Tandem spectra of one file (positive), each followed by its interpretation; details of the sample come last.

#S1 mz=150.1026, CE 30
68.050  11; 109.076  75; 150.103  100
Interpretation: Ion formula C8H12N3+; adduct and structure open. This scan alone may not settle the call. Confidence 0.98.
Peak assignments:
68.050 C4H6N+
109.076 C6H9N2+
150.103 precursor

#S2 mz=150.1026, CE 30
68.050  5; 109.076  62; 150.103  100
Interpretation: Ion formula C8H12N3+; adduct and structure open. This scan alone may not settle the call. Confidence 0.98.
Peak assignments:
68.050 C4H6N+
109.076 C6H9N2+
150.103 precursor

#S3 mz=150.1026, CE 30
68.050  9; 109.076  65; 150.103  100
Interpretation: Ion formula C8H12N3+; adduct and structure open. This scan alone may not settle the call. Confidence 0.97.
Peak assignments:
68.050 C4H6N+
109.076 C6H9N2+
150.103 precursor

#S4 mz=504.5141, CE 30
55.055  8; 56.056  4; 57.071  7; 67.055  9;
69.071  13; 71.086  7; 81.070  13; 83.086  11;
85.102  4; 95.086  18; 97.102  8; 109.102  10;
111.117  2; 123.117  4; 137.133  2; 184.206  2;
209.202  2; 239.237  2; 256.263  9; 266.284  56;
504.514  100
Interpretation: [M+H]+ of C34H65NO; a weak lead is N-[(9Z,12Z)-octadeca-9,12-dienyl]hexadecanamide, CCCCCC=CCC=CCCCCCCCCNC(=O)CCCCCCCCCCCCCCC or something close to it. Confidence 0.54.
Peak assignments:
55.055 C4H7+
57.071 C4H9+
67.055 C5H7+
69.071 C5H9+
71.086 C5H11+
81.070 C6H9+
83.086 C6H11+
85.102 C6H13+
95.086 C7H11+
97.102 C7H13+
109.102 C8H13+
111.117 C8H15+
123.117 C9H15+
256.263 C16H34NO+
266.284 C18H36N+
504.514 precursor
Chance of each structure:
N-[(9Z,12Z)-octadeca-9,12-dienyl]hexadecanamide, CCCCCC=CCC=CCCCCCCCCNC(=O)CCCCCCCCCCCCCCC as [M+H]+ 54%
N-[(Z)-18-hydroxyoctadec-9-enyl]hexadecanamide, CCCCCCCCCCCCCCCC(=O)NCCCCCCCCC=CCCCCCCCCO as [M+H-H2O]+ 5%
N-[(E,2S,3R)-3-hydroxyoctadec-4-en-2-yl]hexadecanamide, CCCCCCCCCCCCCC=CC(O)C(C)NC(=O)CCCCCCCCCCCCCCC as [M+H-H2O]+ 4%
not listed 37%

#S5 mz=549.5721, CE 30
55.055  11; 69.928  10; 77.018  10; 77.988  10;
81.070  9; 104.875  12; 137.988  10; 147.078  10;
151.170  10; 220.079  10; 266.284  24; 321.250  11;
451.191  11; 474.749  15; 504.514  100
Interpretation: By mass alone: 81.070 C6H9+. Tentative formulas, best first: C36H73N2O+ (score 0.08, explains 23%).

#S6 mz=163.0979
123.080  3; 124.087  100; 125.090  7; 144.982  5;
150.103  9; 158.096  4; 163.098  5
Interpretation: Ion formula probably C8H11N4+. Confidence 0.53.
Peak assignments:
124.087 C6H10N3+
163.098 precursor

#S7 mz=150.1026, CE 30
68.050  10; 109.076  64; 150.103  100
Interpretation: Ion formula C8H12N3+; adduct and structure open. This scan alone may not settle the call. Confidence 0.95.
Peak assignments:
68.050 C4H6N+
109.076 C6H9N2+
150.103 precursor
